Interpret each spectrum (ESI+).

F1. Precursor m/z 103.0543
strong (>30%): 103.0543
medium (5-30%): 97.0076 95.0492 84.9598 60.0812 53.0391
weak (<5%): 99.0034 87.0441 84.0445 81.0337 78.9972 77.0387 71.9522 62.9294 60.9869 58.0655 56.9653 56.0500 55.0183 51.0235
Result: The ion is C8H7+. A better scan would help confirm this. tR 0.5 min.

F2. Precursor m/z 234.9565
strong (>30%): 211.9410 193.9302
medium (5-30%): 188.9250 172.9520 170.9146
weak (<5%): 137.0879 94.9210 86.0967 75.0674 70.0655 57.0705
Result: Reads as inorganic or metal-containing ion. tR 0.5 min.

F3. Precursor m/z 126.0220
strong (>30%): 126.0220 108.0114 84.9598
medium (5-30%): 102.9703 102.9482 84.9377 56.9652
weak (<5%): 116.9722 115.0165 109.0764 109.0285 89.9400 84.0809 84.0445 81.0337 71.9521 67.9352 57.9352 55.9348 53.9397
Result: [M+H]+ of C2H7NO3S: Taurine, NCCS(=O)(=O)O. tR 0.4 min.

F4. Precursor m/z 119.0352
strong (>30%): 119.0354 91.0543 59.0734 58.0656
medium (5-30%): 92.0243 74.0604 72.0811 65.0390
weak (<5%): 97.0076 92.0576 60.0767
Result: The ion is C5H3N4+. This ion alone may not settle the call. tR 0.3 min.

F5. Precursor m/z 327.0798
strong (>30%): 327.0798 [C11H16N2NaO8+ precursor] 198.0375 [C6H9NNaO5+] 170.0424 [C5H9NNaO4+]
medium (5-30%): 195.9454 180.0269 [C6H7NNaO4+] 152.0320 [C5H7NNaO3+] 114.0553 [C5H8NO2+] 70.0655 [C4H8N+]
weak (<5%): 309.0688 283.9612 280.2653 280.2061 270.7753 242.9343 229.9511 211.9409 199.0407 188.9240 171.0453 127.0868 68.0497
Result: [M+Na]+ of C11H16N2O8; probably spaglumic acid, CC(=O)NC(CC(=O)O)C(=O)NC(CCC(=O)O)C(=O)O or a near isomer. tR 0.4 min.
Ranked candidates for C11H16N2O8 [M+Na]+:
- 0.81 spaglumic acid, CC(=O)NC(CC(=O)O)C(=O)NC(CCC(=O)O)C(=O)O
- 0.09 CC(=O)NC(CC(=O)NC(CCC(=O)O)C(=O)O)C(=O)O
- 0.10 not listed

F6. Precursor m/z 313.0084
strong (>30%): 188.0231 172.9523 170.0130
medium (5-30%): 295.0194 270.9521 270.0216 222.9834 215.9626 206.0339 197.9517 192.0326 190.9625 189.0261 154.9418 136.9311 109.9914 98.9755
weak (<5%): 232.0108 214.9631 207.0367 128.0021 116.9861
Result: Tentative composition C7H15KO9P+. This ion alone may not settle the call. Much of the strong signal is not assigned to this ion. tR 0.3 min.

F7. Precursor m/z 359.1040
strong (>30%): 261.1266 [C11H21N2O3S+ (piece *CC(C)(C)C(O)C(=O)NCCC(=O)NCCS)]
medium (5-30%): 184.0970 [C9H14NO3+] 159.0589 [C6H11N2OS+] 142.0866 [C7H12NO2+] 132.0479 [C5H10NOS+ (piece *CCC(=O)NCCS)] 99.0554 [C4H7N2O+] 88.0218 [C3H6NS+]
weak (<5%): 262.1299 243.1161 175.0542 114.0374 72.0447
Result: Likely Phosphopantetheine, CC(C)(COP(=O)(O)O)C(O)C(=O)NCCC(=O)NCCS (C11H23N2O7PS, [M+H]+). Class: Organic phosphoric acids and derivatives. tR 0.5 min.
Ranked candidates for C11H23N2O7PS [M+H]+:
- 0.79 Phosphopantetheine, CC(C)(COP(=O)(O)O)C(O)C(=O)NCCC(=O)NCCS
- 0.21 not listed

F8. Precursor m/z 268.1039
strong (>30%): 137.0459 [C5H5N4O+] 136.0619 [C5H6N5+ protonated adenine]
medium (5-30%): 268.1039 [C10H14N5O4+ precursor]
Result: Likely Adenosine, Nc1ncnc2c1ncn2C1OC(CO)C(O)C1O (C10H13N5O4, [M+H]+). Class: Purine nucleosides. tR 0.4 min.
Ranked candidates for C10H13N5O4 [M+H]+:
- 0.83 Adenosine, Nc1ncnc2c1ncn2C1OC(CO)C(O)C1O
- 0.17 not listed

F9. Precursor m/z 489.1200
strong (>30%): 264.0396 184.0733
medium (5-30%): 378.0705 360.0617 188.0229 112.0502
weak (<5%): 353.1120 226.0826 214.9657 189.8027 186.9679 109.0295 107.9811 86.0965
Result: Small ions: 112.0502 C4H6N3O+. Tentative formulas, best first: C23H20F3N4O3S+ 0.27. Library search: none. tR 0.3 min.

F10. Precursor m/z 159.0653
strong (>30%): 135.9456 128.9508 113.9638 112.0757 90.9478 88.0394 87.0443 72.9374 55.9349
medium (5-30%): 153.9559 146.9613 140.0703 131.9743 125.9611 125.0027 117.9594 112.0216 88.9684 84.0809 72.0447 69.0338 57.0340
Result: Small ions: 88.0394 C3H6NO2+, 87.0443 C4H7O2+, 69.0338 C4H5O+, 57.0340 C3H5O+. Formula: undetermined. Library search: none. tR 0.4 min.

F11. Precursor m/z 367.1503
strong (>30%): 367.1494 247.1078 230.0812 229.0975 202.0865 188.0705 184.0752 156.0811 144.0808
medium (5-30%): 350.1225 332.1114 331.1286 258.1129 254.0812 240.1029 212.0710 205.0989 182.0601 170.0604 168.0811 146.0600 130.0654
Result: Mass differences fit C6H10O5 to 205.0989. Tentative formulas, best first: C17H23N2O7+ 0.92. Top candidate: [M+H]+ of C17H22N2O7. If C17H23N2O7+: fragment formulas: 350.1225 C17H20NO7+, 331.1286 C17H19N2O5+, 258.1129 C15H16NO3+, 254.0812 C15H12NO3+, 247.1078 C13H15N2O3+, 240.1029 C15H14NO2+, 230.0812 C13H12NO3+, 229.0975 C13H13N2O2+, 202.0865 C12H12NO2+, 188.0705 C11H10NO2+, 184.0752 C12H10NO+, 182.0601 C12H8NO+, 170.0604 C11H8NO+, 168.0811 C12H10N+, 156.0811 C11H10N+, 146.0600 C9H8NO+, 144.0808 C10H10N+, 130.0654 C9H8N+. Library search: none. tR 0.5 min.

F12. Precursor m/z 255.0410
strong (>30%): 255.0417 [C8H12N2NaO4S+ precursor] 237.0301 [C8H10N2NaO3S+] 191.0428 [C7H8N2NaO3+]
medium (5-30%): 226.9418 195.1127 156.0768 147.0530 [C6H8N2NaO+] 140.9323 110.0711
weak (<5%): 113.1099 80.0513
Result: Tentative composition C8H12N2NaO4S+. tR 0.4 min.

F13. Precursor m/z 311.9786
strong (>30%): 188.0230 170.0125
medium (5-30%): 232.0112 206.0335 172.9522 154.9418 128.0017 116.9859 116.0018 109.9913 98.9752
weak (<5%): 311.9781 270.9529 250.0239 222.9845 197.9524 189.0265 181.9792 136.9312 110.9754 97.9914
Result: Reads as metal adduct ion. tR 0.3 min.

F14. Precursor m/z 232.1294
strong (>30%): 232.1294 [C9H18N3O4+ precursor] 200.1029 [C8H14N3O3+]
medium (5-30%): 154.0976 [C7H12N3O+] 144.1019 [C7H14NO2+] 86.0601 [C4H8NO+]
weak (<5%): 209.9464 176.9387 129.0656 112.0215 101.0599 86.0965 84.9599 84.0445
Result: Ion C9H18N3O4+, likely [M+H]+ of C9H17N3O4; structure open. Class: Carboxylic acids and derivatives. A better scan would help confirm this. tR 0.4 min.

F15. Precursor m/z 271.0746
strong (>30%): 271.0743 [C11H15N2O4S+ precursor] 152.0708 [C8H10NO2+]
medium (5-30%): 237.0877 [C11H13N2O4+] 227.0852 [C10H15N2O2S+] 219.0765 [C11H11N2O3+] 176.0945 [C10H12N2O+•] 175.0865 [C10H11N2O+] 150.0553 [C8H8NO2+] 139.0502 [C6H7N2O2+] 138.0498 [C8H10S+•] 137.0458 134.0599 [C8H8NO+] 70.0657 [C4H8N+]
weak (<5%): 252.9182 175.1192 173.0930 166.0743 163.0871 154.9423 153.0749 149.0713 [C8H9N2O+] 136.0621
Result: Tentative composition C11H15N2O4S+. tR 0.4 min.
Ranked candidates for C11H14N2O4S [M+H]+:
- 0.50 Cc1ncc(CO)c(C2NC(C(=O)O)CS2)c1O
- 0.50 not listed

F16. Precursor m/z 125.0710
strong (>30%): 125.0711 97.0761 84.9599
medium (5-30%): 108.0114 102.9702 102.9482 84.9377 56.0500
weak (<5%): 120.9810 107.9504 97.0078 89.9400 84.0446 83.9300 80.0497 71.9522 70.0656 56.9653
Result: Ion C6H9N2O+, likely [M+H]+ of C6H8N2O; structure open. tR 0.5 min.

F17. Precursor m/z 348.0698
strong (>30%): 136.0618 [C5H6N5+]
medium (5-30%): 268.8908 188.0233 [C7H9O4P+•] 170.0127 97.0288 [C5H5O2+]
weak (<5%): 348.0707 [C10H15N5O7P+ precursor] 250.8808 201.9328 137.0459 [C5H5N4O+] 98.9752
Result: [M+H]+ of C10H14N5O7P; best candidate, uncertain: adenosine 5'-monophosphate, Nc1ncnc2c1ncn2C1OC(COP(=O)(O)O)C(O)C1O. tR 0.3 min.
Ranked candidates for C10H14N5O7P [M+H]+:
- 0.61 adenosine 5'-monophosphate, Nc1ncnc2c1ncn2C1OC(COP(=O)(O)O)C(O)C1O
- 0.05 7-(5-O-phosphono-ribofuranosyl)-7H-purin-2-amine, N=c1nc2ncn(C3OC(COP(=O)(O)O)C(O)C3O)c2c[nH]1
- 0.04 Alpha-adenosine monophosphate, Nc1ncnc2ncn(C3OC(COP(=O)(O)O)C(O)C3O)c12
- 0.03 2'-Adenylic acid, Nc1ncnc2c1ncn2C1OC(CO)C(O)C1OP(=O)(O)O
- 0.27 not listed

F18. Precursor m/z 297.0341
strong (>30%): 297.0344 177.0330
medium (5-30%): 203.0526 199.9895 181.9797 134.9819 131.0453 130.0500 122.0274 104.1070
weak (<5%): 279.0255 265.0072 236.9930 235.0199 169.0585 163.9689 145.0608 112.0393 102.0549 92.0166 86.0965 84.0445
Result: Tentative composition C7H15NaO9P+. This ion alone may not settle the call. tR 0.3 min.

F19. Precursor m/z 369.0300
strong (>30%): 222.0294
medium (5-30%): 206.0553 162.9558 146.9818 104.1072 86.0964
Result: Small ions: 104.1072 C5H14NO+, 86.0964 C5H12N+. Formula: undetermined. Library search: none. tR 0.3 min.

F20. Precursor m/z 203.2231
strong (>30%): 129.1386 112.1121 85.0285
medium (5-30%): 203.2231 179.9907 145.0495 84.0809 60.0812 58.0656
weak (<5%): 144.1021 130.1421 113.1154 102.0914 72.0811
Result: [M+H]+ of C10H26N4: Spermine, NCCCNCCCCNCCCN. Much of the strong signal is not assigned to this ion. tR 0.3 min.

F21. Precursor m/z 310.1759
strong (>30%): 310.1758 [C15H24N3O4+ precursor] 213.1236 [C10H17N2O3+] 70.0655 [C4H8N+]
medium (5-30%): 195.1129 [C10H15N2O2+] 126.0549 [C6H8NO2+] 116.0705 [C5H10NO2+] 98.0601 [C5H8NO+]
weak (<5%): 214.1272 213.1034 167.1184 78.0178 71.0687
Result: [M+H]+ of C15H23N3O4; probably Pro-Pro-Pro, O=C(O)C1CCCN1C(=O)C1CCCN1C(=O)C1CCCN1 or a near isomer. tR 0.4 min.
Ranked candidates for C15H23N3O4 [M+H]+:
- 0.79 Pro-Pro-Pro, O=C(O)C1CCCN1C(=O)C1CCCN1C(=O)C1CCCN1
- 0.21 not listed

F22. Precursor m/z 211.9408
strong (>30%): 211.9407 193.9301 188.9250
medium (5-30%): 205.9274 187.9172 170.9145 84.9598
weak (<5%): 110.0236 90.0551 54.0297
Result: Reads as inorganic or metal-containing ion. tR 0.5 min.

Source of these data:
Source: Mus musculus
Instrument: Q Exactive
Preparation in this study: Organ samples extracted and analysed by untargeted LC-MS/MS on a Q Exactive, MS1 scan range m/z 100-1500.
Material: brain
Sex: female
Project: ABX 3D Mouse Plates 22-28
